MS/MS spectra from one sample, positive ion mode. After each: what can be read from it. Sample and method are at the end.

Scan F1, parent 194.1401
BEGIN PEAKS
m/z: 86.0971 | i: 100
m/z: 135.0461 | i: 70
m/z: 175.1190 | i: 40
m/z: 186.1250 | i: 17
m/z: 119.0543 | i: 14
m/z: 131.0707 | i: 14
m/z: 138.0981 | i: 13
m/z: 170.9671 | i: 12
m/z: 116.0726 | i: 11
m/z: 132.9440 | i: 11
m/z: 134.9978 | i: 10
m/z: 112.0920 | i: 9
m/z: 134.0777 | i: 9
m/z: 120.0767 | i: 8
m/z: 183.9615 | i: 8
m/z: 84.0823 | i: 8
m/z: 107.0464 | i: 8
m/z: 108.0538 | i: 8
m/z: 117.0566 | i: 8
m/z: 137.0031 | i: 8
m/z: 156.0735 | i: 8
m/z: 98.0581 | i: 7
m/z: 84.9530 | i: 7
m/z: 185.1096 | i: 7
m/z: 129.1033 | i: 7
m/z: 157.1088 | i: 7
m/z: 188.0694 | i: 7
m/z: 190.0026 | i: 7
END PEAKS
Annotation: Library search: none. Formula: undetermined. Fragments with one fitting formula: 129.1033 C6H13N2O+, 86.0971 C5H12N+. Possible markers: 86.0971 (leucine or isoleucine immonium). RT = 1.5 min

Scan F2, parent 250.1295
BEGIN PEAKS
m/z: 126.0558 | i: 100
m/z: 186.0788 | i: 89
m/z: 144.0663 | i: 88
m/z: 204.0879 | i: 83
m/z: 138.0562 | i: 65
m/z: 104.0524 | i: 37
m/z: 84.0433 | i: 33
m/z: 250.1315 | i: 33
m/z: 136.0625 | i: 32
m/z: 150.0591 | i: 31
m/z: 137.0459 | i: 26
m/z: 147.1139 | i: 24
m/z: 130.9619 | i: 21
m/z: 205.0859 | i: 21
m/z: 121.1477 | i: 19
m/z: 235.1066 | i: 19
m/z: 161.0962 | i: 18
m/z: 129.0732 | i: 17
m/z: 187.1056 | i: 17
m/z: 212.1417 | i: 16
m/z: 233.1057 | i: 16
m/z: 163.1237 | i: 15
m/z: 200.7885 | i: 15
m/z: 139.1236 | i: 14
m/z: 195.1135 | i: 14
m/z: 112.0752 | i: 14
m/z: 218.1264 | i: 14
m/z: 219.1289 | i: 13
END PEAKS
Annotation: Tentative composition C10H20NO6+. A better scan would help confirm this. RT = 1.5 min

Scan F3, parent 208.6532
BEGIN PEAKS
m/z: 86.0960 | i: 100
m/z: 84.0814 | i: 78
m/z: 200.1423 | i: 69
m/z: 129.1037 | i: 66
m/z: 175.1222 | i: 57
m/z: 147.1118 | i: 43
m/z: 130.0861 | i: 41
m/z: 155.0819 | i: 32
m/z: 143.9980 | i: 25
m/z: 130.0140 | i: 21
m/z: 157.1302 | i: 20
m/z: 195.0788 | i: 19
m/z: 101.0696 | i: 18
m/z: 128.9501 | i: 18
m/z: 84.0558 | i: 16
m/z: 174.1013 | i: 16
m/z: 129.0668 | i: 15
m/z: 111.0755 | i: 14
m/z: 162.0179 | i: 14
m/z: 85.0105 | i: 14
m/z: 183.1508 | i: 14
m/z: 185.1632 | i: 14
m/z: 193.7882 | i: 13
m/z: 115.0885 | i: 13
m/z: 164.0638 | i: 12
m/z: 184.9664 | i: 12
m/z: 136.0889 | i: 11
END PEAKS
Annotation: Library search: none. Formula: undetermined. RT = 1.5 min

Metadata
Organism or sample type: Mus musculus
Instrument: maXis
Method: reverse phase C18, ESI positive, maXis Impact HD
Extract: ethanol-water (9:1)
Material: feces
Data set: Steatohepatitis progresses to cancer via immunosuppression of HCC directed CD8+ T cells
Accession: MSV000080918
